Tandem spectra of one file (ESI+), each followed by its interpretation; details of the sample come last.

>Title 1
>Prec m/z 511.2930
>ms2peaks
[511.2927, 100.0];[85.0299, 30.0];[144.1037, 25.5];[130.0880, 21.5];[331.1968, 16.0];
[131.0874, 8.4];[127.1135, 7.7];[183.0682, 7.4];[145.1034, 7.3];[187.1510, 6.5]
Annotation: Low-mass fragments fit 144.1037 C7H14NO2+, 130.0880 C6H12NO2+, 127.1135 C8H15O+, 85.0299 C4H5O2+. No confident formula. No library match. Observed at 4.4 min.

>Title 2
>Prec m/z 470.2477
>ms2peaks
[127.1129, 100.0] "C8H15O+";[109.1024, 52.1] "C8H13+";[167.0874, 18.7] "C13H11+";[249.1125, 14.8] "C14H17O4+";[128.1169, 10.6];
[111.1182, 7.7] "C8H15+";[168.0905, 5.5];[69.0719, 5.4] "C5H9+";[250.1207, 5.3];[294.1135, 5.2] "C11H21NO6P+ (C9H20O3 lost)"
Annotation: Tentative composition C20H41NO9P+. The call may need more than this one scan. Estimated probability 0.66. Observed at 4.4 min.

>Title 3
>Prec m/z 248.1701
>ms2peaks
[135.1179, 100.0] "C10H15+ (C2H11NO2S lost)";[153.1287, 57.5] "C10H17O+ (C2H9NOS lost)";[107.0864, 37.2] "C8H11+ (C4H15NO2S lost)";[97.0659, 32.2] "C6H9O+ (C6H17NOS lost)";[93.0710, 26.9] "C7H9+ (C5H17NO2S lost)";
[69.0718, 26.3] "C5H9+ (C7H17NO2S lost)";[109.1010, 24.0] "C8H13+ (C4H13NO2S lost)";[95.0867, 23.4] "C7H11+ (C5H15NO2S lost)";[111.0813, 13.8] "C7H11O+ (C5H15NOS lost)";[83.0871, 12.3] "C6H11+ (C6H15NO2S lost)"
Annotation: Tentative composition C12H26NO2S+. A better scan would help confirm this. Estimated probability 0.69. Observed at 4.4 min.

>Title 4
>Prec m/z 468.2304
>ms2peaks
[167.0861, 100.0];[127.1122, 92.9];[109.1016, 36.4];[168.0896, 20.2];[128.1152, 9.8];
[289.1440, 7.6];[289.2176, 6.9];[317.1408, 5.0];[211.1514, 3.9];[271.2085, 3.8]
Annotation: Candidate ion formulas, none certain: C26H34N3O3S+ 0.11. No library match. Observed at 4.4 min.

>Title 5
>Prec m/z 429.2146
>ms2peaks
[217.1595, 100.0] "C15H21O+";[163.1119, 57.5] "C11H15O+";[175.1121, 55.9] "C12H15O+";[121.0650, 22.4] "C8H9O+";[218.1629, 14.0];
[176.1159, 8.4];[164.1153, 8.2];[293.1287, 6.3];[161.0965, 5.2] "C11H13O+";[275.1161, 5.1] "C12H19O7+ (C9H14O2 lost)"
Annotation: Ion C21H33O9+, likely [M+H]+ of C21H32O9; structure open. Estimated probability 0.85. Observed at 4.5 min.

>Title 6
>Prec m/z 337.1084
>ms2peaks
[85.0298, 100.0] "C4H5O2+";[337.1079, 37.6] "precursor";[279.1607, 21.7];[149.1342, 18.3];[144.1028, 16.7];
[93.0711, 12.2] "C7H9+";[250.9401, 10.6];[232.9296, 10.2];[258.9673, 10.1];[107.0870, 8.9] "C8H11+"
Annotation: Tentative composition C18H18NaO5+. This ion alone may not settle the call. Estimated probability 0.52. Observed at 4.5 min.

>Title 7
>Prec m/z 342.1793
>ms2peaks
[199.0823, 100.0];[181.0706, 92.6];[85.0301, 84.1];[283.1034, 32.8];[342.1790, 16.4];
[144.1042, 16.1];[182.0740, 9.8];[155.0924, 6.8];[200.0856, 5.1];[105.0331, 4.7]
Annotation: Mass differences fit C3H9N to 283.1034. Low-mass fragments fit 85.0301 C4H5O2+. No confident formula. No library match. Observed at 4.6 min.

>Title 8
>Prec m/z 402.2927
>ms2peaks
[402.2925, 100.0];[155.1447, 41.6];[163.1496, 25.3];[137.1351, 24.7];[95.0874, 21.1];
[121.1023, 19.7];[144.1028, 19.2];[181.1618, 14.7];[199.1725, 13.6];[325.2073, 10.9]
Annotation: Low-mass fragments fit 163.1496 C12H19+, 121.1023 C9H13+, 95.0874 C7H11+. No confident formula. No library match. Observed at 4.6 min.

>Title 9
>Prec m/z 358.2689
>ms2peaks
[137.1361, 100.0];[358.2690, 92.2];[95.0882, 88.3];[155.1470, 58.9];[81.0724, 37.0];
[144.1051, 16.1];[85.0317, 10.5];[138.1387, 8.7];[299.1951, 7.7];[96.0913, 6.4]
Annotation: Tentative composition C21H37NNaO2+. This ion alone may not settle the call. Much of the strong signal is not assigned to this ion. Observed at 4.6 min.

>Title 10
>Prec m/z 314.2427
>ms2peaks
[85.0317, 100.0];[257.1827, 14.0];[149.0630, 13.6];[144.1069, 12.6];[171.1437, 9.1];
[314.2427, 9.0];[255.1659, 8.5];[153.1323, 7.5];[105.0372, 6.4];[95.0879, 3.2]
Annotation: Tentative composition C19H33NNaO+. This ion alone may not settle the call. Much of the strong signal is not assigned to this ion. Observed at 4.6 min.

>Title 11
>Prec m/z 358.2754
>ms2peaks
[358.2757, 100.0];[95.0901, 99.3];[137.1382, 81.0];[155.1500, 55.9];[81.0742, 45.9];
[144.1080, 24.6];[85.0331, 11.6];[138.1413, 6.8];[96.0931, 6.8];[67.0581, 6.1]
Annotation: Tentative composition C21H37NNaO2+. This ion alone may not settle the call. Much of the strong signal is not assigned to this ion. Observed at 4.7 min.

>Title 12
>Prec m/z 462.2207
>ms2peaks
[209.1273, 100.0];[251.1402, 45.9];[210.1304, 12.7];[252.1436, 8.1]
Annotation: Candidate ion formulas, none certain: C27H32N3O2S+ 0.09. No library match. Observed at 4.7 min.

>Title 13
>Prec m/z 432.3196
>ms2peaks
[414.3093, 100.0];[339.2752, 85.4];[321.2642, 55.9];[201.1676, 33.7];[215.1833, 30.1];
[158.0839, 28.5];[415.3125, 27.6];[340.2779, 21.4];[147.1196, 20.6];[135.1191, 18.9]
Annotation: Mass differences fit H2O to 414.3093. No confident formula. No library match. Observed at 5.0 min.

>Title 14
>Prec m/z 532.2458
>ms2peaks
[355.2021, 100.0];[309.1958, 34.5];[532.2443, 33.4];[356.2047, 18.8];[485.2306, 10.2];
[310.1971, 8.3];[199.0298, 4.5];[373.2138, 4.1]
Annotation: Candidate ion formulas, none certain: C30H34N3O6+ 0.12; C27H38N3O6S+ 0.09. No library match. Observed at 5.5 min.

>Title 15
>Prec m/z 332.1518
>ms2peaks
[149.0614, 100.0] "C9H9O2+ (piece *CCOC(=O)c1ccccc1)";[250.9416, 28.5];[105.0351, 18.9] "C7H5O+ benzoyl";[158.9294, 13.2];[150.0633, 10.3];
[214.9218, 7.0];[232.9309, 6.8];[186.9263, 5.6];[194.9518, 5.5];[176.9384, 5.2]
Annotation: Likely Diethylene glycol dibenzoate, O=C(OCCOCCOC(=O)c1ccccc1)c1ccccc1 (C18H18O5, [M+NH4]+). Class: Benzene and substituted derivatives. Estimated probability 0.87. Observed at 6.9 min.
Ranked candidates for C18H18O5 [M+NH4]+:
Diethylene glycol dibenzoate, O=C(OCCOCCOC(=O)c1ccccc1)c1ccccc1: 0.87
1-(1-benzoyloxyethoxy)ethyl benzoate, CC(OC(=O)c1ccccc1)OC(C)OC(=O)c1ccccc1: 0.04
something else: 0.09

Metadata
Organism or sample type: Homo sapiens
Acquired on: impact
Study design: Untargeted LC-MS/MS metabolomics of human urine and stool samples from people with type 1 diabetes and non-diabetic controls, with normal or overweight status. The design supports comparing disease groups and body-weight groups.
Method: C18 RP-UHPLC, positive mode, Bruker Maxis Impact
Material: Urine
Clinical group: type 1 diabetes
Dataset: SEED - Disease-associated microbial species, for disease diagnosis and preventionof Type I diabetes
Tags: SEED Grants, GNPS, Metabolomics, Type 1 Diabetes
Repository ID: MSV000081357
